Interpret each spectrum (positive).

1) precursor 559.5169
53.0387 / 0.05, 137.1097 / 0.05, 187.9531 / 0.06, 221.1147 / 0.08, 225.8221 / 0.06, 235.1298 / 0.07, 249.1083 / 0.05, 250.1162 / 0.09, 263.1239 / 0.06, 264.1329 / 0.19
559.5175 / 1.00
The ion is C34H68N2NaO2+. Another ion of the same compound would help confirm this. Observed at 8.6 min.

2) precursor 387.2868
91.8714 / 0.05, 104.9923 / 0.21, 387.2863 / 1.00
The ion is C23H40NaO3+. Another ion of the same compound would help confirm this. Observed at 8.7 min.

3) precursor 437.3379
95.0851 / 0.04 (C7H11+), 97.0037 / 0.04, 97.0453 / 0.04, 112.9996 / 0.11, 137.0810 / 0.04, 152.8700 / 0.04, 169.0256 / 0.10 (C9H6NaO2+), 245.9795 / 0.04, 437.3383 / 1.00 (precursor)
C28H46NaO2+; most likely C28H46O2 as [M+Na]+. No structure assigned. Another ion of the same compound would help confirm this. Observed at 8.7 min.

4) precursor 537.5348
281.2946 / 0.27 (C18H37N2+), 282.2787 / 1.00 (C18H36NO+), 299.3059 / 0.22 (C18H39N2O+)
Likely N-[2-(hexadecanoylamino)ethyl]hexadecanamide, CCCCCCCCCCCCCCCC(=O)NCCNC(=O)CCCCCCCCCCCCCCC or a close isomer (C34H68N2O2, [M+H]+). Likely class: Fatty Acyls. Observed at 8.6 min.
Chance of each structure for C34H68N2O2 [M+H]+: N-[2-(hexadecanoylamino)ethyl]hexadecanamide, CCCCCCCCCCCCCCCC(=O)NCCNC(=O)CCCCCCCCCCCCCCC: 0.72 | 2-hexyl-N-[2-(2-hexyldecanoylamino)ethyl]decanamide, CCCCCCCCC(CCCCCC)C(=O)NCCNC(=O)C(CCCCCC)CCCCCCCC: 0.04 | other: 0.24

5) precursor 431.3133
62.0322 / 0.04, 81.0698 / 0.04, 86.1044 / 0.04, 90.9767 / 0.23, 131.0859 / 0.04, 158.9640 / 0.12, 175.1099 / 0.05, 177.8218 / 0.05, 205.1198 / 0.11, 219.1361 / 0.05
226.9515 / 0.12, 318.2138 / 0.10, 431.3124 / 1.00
The ion is C25H44NaO4+. Another ion of the same compound would help confirm this. Observed at 8.6 min.

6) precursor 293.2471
55.0547 / 0.13 (C4H7+), 67.0545 / 0.50 (C5H7+), 69.0701 / 0.13 (C5H9+), 71.0856 / 0.12 (C5H11+), 79.0543 / 0.14 (C6H7+), 81.0699 / 1.00 (C6H9+), 83.0855 / 0.15 (C6H11+), 91.0542 / 0.09 (C7H7+), 93.0697 / 0.24 (C7H9+), 95.0490 / 0.37 (C6H7O+)
95.0854 / 0.83 (C7H11+), 97.1011 / 0.14 (C7H13+), 99.0801 / 0.16 (C6H11O+), 105.0698 / 0.14 (C8H9+), 107.0854 / 0.20 (C8H11+), 109.1012 / 0.49 (C8H13+), 111.0801 / 0.10 (C7H11O+), 119.0853 / 0.10 (C9H11+), 121.1008 / 0.22, 123.1166 / 0.22 (C9H15+)
125.0960 / 0.09 (C8H13O+), 131.0854 / 0.15 (C10H11+), 133.1012 / 0.12 (C10H13+), 135.1164 / 0.14 (C10H15+), 137.0969 / 0.10 (C9H13O+), 137.1326 / 0.15 (C10H17+), 149.0961 / 0.19 (C10H13O+), 151.1116 / 0.80 (C10H15O+), 159.1168 / 0.17 (C12H15+), 163.1117 / 0.16 (C11H15O+)
165.1273 / 0.14 (C11H17O+), 173.1324 / 0.13, 177.1274 / 0.18 (C12H17O+), 223.1334 / 0.19, 275.2011 / 0.25, 293.2451 / 0.31 (precursor)
A weak lead: FA 18:3 methyl ester, C19H32O2, [M+H]+. Observed at 8.9 min.

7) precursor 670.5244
55.0548 / 0.12 (C4H7+), 67.0545 / 0.67 (C5H7+), 69.0701 / 0.20 (C5H9+), 79.0544 / 0.23 (C6H7+), 81.0699 / 1.00 (C6H9+), 83.0856 / 0.16 (C6H11+), 91.0539 / 0.12 (C7H7+), 93.0698 / 0.37 (C7H9+), 95.0490 / 0.10 (C6H7O+), 95.0854 / 0.95 (C7H11+)
97.1012 / 0.14 (C7H13+), 99.0805 / 0.11 (C6H11O+), 105.0699 / 0.13 (C8H9+), 107.0853 / 0.27 (C8H11+), 109.1011 / 0.46 (C8H13+), 119.0854 / 0.15 (C9H11+), 121.1010 / 0.24, 123.1166 / 0.33 (C9H15+), 125.0960 / 0.15 (C8H13O+), 131.0855 / 0.14 (C10H11+)
133.1010 / 0.17 (C10H13+), 135.1167 / 0.21 (C10H15+), 137.1323 / 0.22 (C10H17+), 139.1117 / 0.13 (C9H15O+), 145.1013 / 0.11 (C11H13+), 147.1167 / 0.19 (C11H15+), 149.1322 / 0.14 (C11H17+), 159.1169 / 0.11 (C12H15+), 161.1321 / 0.19 (C12H17+), 163.1480 / 0.10 (C12H19+)
173.1170 / 0.11 (C9H17O3+), 173.1323 / 0.16 (C13H17+), 243.2113 / 0.16 (C18H27+), 261.2212 / 0.14 (C18H29O+), 277.2162 / 0.17 (C18H29O2+), 293.2469 / 0.41 (C19H33O2+)
C38H72NO8+; most likely C38H68O8 as [M+NH4]+. No structure assigned. Observed at 9.0 min.

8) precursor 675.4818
96.0182 / 0.05, 209.1144 / 0.53 (C10H18NaO3+), 261.1459 / 1.00 (C14H22NaO3+), 265.1408 / 0.72 (C13H22NaO4+), 275.1610 / 0.05 (C15H24NaO3+), 331.2252 / 0.08 (C19H32NaO3+), 332.2329 / 0.05, 333.2392 / 0.09 (C19H34NaO3+), 365.2304 / 0.13 (C19H34NaO5+), 433.3289 / 0.08 (C25H46NaO4+)
489.3556 / 0.10 (C28H50NaO5+)
Ion formula probably C38H68NaO8+. Observed at 9.0 min.

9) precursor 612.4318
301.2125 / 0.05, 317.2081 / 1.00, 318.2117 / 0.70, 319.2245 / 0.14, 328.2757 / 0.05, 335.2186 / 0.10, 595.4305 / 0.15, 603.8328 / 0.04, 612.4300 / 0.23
Ion formula probably C36H60NaO6+. The selected precursor is its M+1 isotope peak. Observed at 8.8 min.

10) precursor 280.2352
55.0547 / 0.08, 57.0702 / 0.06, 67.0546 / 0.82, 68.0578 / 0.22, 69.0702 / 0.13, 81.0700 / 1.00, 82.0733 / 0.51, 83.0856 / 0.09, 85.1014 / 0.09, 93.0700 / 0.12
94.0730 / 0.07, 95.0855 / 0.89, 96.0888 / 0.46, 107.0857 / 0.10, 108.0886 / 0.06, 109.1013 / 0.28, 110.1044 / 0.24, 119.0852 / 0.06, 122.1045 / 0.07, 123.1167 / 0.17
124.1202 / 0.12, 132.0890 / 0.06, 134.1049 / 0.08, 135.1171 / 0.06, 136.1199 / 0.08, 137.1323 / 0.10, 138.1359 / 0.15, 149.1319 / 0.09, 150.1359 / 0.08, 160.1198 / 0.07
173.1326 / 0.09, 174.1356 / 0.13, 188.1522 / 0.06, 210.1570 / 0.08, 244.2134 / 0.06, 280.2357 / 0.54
The ion is C18H31O2+. Likely class: Fatty Acyls. The selected precursor is its M+1 isotope peak. Observed at 8.5 min.

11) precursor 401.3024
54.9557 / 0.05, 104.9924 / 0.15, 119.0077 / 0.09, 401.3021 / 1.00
The ion is C24H42NaO3+. Another ion of the same compound would help confirm this. Observed at 9.0 min.

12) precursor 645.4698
120.0385 / 0.04, 235.1303 / 0.05 (C12H20NaO3+), 301.2137 / 0.07 (C18H30NaO2+), 318.2119 / 0.05, 319.2235 / 0.24 (C18H32NaO3+), 331.2246 / 0.07 (C19H32NaO3+), 335.2235 / 0.06, 349.2349 / 0.65 (C19H34NaO4+), 353.2294 / 0.62 (C18H34NaO5+), 365.2304 / 0.13 (C19H34NaO5+)
628.5669 / 0.05, 645.4681 / 1.00 (precursor)
Ion formula probably C37H66NaO7+. Observed at 8.6 min.

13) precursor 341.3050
55.0547 / 0.05 (C4H7+), 57.0340 / 0.17 (C3H5O+), 57.0704 / 0.61 (C4H9+), 67.0546 / 0.08 (C5H7+), 69.0701 / 0.11 (C5H9+), 71.0858 / 0.51 (C5H11+), 81.0700 / 0.18 (C6H9+), 83.0856 / 0.12 (C6H11+), 85.1013 / 0.32 (C6H13+), 89.0597 / 0.05
95.0855 / 0.26 (C7H11+), 97.1012 / 0.15 (C7H13+), 103.0753 / 0.04 (C5H11O2+), 109.1011 / 0.14 (C8H13+), 111.1164 / 0.03 (C8H15+), 123.1168 / 0.05 (C9H15+), 137.1324 / 0.04 (C10H17+), 285.2783 / 0.05 (C18H37O2+ (loss of C3H4O)), 341.3049 / 1.00 (precursor)
A weak lead: MG 18:0, C21H42O4, [M+H-H2O]+. Observed at 8.5 min.

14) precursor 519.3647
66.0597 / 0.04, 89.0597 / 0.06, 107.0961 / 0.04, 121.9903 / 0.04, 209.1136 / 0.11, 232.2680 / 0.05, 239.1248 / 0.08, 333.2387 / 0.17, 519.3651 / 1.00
Ion formula probably C29H52NaO6+. Another ion of the same compound would help confirm this. Observed at 9.0 min.

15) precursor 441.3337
50.9394 / 0.18, 55.0547 / 0.22 (C4H7+), 69.0702 / 0.48 (C5H9+), 81.0699 / 0.33 (C6H9+), 83.0856 / 0.37 (C6H11+), 93.0697 / 0.23 (C7H9+), 95.0856 / 0.55 (C7H11+), 97.0643 / 0.25 (C6H9O+), 105.0699 / 0.26 (C8H9+), 107.0854 / 0.42 (C8H11+)
109.1011 / 0.58 (C8H13+), 111.0801 / 0.46 (C7H11O+), 119.0854 / 0.37 (C9H11+), 121.1012 / 0.22, 123.1166 / 0.29 (C9H15+), 125.0957 / 0.27 (C8H13O+), 133.1014 / 0.23 (C10H13+), 142.9918 / 0.18, 145.1004 / 0.24 (C11H13+), 147.1168 / 0.37 (C11H15+)
149.1329 / 0.25 (C11H17+), 169.1013 / 0.18 (C13H13+), 171.1165 / 0.23 (C13H15+), 198.1346 / 0.23, 200.7919 / 0.19, 315.2662 / 0.21 (C20H36NaO+), 423.3633 / 1.00
Ion formula probably C27H46NaO3+. Another ion of the same compound would help confirm this. Observed at 8.9 min.

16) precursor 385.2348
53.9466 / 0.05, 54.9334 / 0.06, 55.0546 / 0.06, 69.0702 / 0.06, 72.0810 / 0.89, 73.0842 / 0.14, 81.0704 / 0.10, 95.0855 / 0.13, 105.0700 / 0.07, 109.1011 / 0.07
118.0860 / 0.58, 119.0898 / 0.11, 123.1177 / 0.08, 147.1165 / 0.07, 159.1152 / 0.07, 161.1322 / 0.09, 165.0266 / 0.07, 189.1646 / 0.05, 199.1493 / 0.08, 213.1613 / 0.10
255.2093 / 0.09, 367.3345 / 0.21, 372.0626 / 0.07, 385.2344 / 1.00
Ion formula probably C22H34NaO4+. A better scan would help confirm this. Much of the strong signal is not assigned to this ion. Observed at 8.6 min.

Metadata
Source given for the study: environmental samples
Acquired on: Q Exactive
Method: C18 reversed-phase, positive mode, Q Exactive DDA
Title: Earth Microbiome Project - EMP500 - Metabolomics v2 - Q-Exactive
